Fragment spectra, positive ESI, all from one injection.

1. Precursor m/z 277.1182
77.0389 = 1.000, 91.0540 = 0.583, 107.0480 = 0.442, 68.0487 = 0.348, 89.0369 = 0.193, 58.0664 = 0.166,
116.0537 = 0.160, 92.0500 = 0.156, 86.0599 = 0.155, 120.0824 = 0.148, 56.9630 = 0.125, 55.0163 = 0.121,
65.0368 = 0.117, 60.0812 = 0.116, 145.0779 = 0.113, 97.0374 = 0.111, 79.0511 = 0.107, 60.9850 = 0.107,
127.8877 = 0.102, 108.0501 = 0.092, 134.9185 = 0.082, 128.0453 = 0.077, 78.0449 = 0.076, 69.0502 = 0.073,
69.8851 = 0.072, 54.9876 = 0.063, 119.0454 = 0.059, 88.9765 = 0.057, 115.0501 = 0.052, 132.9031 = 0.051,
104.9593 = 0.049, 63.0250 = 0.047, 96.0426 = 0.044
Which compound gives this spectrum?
Losses from the precursor: C5H8O4 to 145.0779. [M+H]+ of C14H16N2O4; a weak lead is cyclo(3-Hydroxy-Pro-Tyr), O=C1NC(Cc2ccc(O)cc2)C(=O)N2CC(O)CC12 or something close to it. Class: Carboxylic acids and derivatives. (p = 0.58). RT = 0.7 min.
Ranked candidates for C14H16N2O4 [M+H]+: cyclo(3-Hydroxy-Pro-Tyr), O=C1NC(Cc2ccc(O)cc2)C(=O)N2CC(O)CC12, p=0.58; other, p=0.42

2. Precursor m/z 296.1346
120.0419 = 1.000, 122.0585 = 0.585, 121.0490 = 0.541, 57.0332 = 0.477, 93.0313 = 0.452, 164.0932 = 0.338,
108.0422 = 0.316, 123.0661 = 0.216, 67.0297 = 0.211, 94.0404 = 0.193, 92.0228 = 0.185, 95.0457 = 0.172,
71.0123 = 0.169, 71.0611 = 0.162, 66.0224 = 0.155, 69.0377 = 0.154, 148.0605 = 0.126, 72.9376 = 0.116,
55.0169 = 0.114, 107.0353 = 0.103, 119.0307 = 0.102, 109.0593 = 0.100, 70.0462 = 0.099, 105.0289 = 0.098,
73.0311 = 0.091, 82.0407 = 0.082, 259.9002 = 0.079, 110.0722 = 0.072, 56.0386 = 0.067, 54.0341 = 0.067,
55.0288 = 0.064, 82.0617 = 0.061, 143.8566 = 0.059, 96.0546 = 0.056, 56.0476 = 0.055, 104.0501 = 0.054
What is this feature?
Losses from the precursor: C5H8O4 to 164.0932. [M+H]+ of C12H17N5O4, probably N6,N6-Dimethyladenosine, CN(C)c1ncnc2c1ncn2C1OC(CO)C(O)C1O. A better scan would help confirm this. (p = 0.73). RT = 0.7 min.
Ranked candidates for C12H17N5O4 [M+H]+: N6,N6-Dimethyladenosine, CN(C)c1ncnc2c1ncn2C1OC(CO)C(O)C1O, p=0.73; CN(C)c1ncnc2c1cnn2C1OC(CO)C(O)C1O, p=0.04; other, p=0.23

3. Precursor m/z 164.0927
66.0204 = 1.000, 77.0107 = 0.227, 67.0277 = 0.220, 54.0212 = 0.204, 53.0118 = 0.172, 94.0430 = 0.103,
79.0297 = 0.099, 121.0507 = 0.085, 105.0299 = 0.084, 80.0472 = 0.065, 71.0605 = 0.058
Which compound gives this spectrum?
[M+H]+ of C7H9N5, probably 6-dimethylaminopurine, CN(C)c1ncnc2nc[nH]c12. (p = 0.84). RT = 0.7 min.
Ranked candidates for C7H9N5 [M+H]+: 6-dimethylaminopurine, CN(C)c1ncnc2nc[nH]c12, p=0.84; other, p=0.16

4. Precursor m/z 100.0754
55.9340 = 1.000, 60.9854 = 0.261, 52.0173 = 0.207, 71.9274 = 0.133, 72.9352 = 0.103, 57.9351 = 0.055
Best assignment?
Best ion formula, uncertain: C5H10NO+. Much of the strong signal is not assigned to this ion. RT = 0.7 min

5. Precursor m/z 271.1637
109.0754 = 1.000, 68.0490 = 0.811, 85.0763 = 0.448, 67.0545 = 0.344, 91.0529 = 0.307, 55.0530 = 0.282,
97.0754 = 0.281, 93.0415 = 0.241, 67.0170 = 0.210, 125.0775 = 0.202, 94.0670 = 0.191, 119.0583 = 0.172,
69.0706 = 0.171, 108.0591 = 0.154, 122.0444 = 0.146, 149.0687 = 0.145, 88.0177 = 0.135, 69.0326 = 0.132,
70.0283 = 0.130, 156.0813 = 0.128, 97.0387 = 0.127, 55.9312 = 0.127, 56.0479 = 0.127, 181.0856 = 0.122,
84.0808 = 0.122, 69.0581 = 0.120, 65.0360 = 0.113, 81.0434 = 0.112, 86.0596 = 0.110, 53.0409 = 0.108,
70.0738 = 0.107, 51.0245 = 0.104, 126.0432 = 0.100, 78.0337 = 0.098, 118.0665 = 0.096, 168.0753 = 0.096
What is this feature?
Low-mass fragments fit 86.0596 C4H8NO+, 85.0763 C4H9N2+, 84.0808 C5H10N+, 70.0283 C3H4NO+, 69.0706 C5H9+, 67.0545 C5H7+, 56.0479 C3H6N+, 55.0530 C4H7+. Candidate ion formulas, none certain: C13H23N2O4+ (score 0.45, explains 87%). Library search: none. RT = 0.8 min

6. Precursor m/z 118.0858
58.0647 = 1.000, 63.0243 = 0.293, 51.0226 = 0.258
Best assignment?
Losses from the precursor: C2H4O2 to 58.0647. The ion is C5H12NO2+. A better scan would help confirm this. (p = 0.95). RT = 0.8 min

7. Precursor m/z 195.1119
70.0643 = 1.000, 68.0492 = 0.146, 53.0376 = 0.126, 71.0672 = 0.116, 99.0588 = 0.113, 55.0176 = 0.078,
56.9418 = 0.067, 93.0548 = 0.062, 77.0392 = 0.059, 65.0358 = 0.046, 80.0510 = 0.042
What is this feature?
Fragments: 70.0643 C4H8N+, 68.0492 C4H6N+. [M+H]+ of C10H14N2O2; probably O=C1C2CCCN2C(=O)C2CCCN12 or a near isomer. (p = 0.71). RT = 0.8 min.
Ranked candidates for C10H14N2O2 [M+H]+: O=C1C2CCCN2C(=O)C2CCCN12, p=0.71; C=CCC1NC(=O)C2CCCN2C1=O, p=0.05; other, p=0.24

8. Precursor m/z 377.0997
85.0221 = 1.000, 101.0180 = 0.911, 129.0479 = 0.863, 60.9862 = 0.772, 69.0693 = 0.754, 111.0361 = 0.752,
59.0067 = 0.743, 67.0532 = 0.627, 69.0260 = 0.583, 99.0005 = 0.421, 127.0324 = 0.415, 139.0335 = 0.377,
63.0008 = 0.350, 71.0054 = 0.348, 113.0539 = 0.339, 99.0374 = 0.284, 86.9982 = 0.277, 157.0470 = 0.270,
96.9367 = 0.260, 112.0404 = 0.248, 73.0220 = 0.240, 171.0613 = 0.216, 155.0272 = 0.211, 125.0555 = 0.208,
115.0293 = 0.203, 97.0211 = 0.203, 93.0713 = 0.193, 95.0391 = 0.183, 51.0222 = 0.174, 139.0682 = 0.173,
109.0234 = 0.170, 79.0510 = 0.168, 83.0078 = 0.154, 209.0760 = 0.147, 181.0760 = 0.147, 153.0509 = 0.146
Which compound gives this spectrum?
Low-mass fragments fit 69.0693 C5H9+. No formula scored well. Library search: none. RT = 0.9 min

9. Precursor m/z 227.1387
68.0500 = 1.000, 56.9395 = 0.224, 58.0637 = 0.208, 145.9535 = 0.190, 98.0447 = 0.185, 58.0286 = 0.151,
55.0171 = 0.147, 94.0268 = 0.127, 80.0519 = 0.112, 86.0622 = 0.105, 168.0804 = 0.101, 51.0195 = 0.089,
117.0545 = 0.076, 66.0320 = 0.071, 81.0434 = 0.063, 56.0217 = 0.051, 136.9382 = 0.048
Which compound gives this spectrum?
[M+H]+ of C11H18N2O3; a weak lead is cyclo(L-Leu-L-4-Hyp), CC(C)CC1NC(=O)C2CC(O)CN2C1=O or something close to it. Class: Carboxylic acids and derivatives. A better scan would help confirm this. (p = 0.58). RT = 0.9 min.
Ranked candidates for C11H18N2O3 [M+H]+: cyclo(L-Leu-L-4-Hyp), CC(C)CC1NC(=O)C2CC(O)CN2C1=O, p=0.21; CC(C)CC1NC(=O)C2C(O)CCN2C1=O, p=0.05; CCC(C)C1NC(=O)C2CC(O)CN2C1=O, p=0.04; CCC(C)C1NC(=O)C2C(O)CCN2C1=O, p=0.04; other, p=0.66

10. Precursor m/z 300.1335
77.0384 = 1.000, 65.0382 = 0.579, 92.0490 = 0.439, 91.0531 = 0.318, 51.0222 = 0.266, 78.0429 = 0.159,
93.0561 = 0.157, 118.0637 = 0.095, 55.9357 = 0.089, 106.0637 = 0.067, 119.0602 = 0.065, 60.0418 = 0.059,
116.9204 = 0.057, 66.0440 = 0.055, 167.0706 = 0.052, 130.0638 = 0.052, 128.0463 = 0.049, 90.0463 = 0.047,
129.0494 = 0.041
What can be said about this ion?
C16H18N3O3+; most likely C16H17N3O3 as [M+H]+. No structure assigned. (p = 0.75). RT = 0.9 min

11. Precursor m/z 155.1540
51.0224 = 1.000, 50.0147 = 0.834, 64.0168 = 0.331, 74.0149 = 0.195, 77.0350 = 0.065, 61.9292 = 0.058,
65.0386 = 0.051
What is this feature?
C9H19N2+; most likely C9H18N2 as [M+H]+. No structure assigned. A better scan would help confirm this. (p = 0.81). RT = 0.9 min

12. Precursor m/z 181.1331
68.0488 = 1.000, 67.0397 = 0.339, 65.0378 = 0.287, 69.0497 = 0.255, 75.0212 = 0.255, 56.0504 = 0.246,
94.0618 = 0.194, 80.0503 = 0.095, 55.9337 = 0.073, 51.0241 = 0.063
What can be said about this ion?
C10H17N2O+; most likely C10H16N2O as [M+H]+. No structure assigned. (p = 0.73). RT = 0.9 min

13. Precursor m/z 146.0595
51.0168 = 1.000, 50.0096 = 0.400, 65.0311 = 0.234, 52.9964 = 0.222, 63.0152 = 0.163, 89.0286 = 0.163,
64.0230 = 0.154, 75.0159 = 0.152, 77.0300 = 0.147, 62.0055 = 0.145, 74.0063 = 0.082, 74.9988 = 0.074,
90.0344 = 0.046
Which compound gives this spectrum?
The ion is C9H8NO+. Much of the strong signal is not assigned to this ion. RT = 1.0 min

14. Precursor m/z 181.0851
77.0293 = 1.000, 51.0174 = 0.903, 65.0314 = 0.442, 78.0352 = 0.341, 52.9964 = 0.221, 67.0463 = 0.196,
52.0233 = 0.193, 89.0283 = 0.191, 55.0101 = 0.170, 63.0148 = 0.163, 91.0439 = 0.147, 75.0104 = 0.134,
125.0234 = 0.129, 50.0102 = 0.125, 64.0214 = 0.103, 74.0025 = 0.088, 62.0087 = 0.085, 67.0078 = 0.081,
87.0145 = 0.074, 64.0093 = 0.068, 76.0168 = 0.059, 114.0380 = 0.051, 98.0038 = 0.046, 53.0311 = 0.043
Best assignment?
Losses from the precursor: C4H8 to 125.0234. Best ion formula, uncertain: C10H13O3+. Much of the strong signal is not assigned to this ion. RT = 1.1 min

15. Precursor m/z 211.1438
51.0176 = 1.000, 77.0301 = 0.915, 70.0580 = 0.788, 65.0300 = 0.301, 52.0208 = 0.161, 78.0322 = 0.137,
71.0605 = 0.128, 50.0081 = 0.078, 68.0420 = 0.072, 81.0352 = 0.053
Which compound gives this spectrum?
Best ion formula, uncertain: C11H19N2O2+. A better scan would help confirm this. Much of the strong signal is not assigned to this ion. RT = 1.1 min

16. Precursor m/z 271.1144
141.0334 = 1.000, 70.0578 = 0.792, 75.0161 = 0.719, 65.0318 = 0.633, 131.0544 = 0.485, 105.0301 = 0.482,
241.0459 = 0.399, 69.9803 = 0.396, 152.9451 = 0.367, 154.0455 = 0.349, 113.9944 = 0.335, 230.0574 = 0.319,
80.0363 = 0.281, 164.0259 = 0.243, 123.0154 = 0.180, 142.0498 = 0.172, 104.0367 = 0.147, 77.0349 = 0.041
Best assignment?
Best ion formula, uncertain: C10H11N10+. Another ion of the same compound would help confirm this. Much of the strong signal is not assigned to this ion. RT = 1.1 min

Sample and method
Species: Antarctic bacteria
Acquired on: Agilent QTOF
This injection: medium: CGA
Project: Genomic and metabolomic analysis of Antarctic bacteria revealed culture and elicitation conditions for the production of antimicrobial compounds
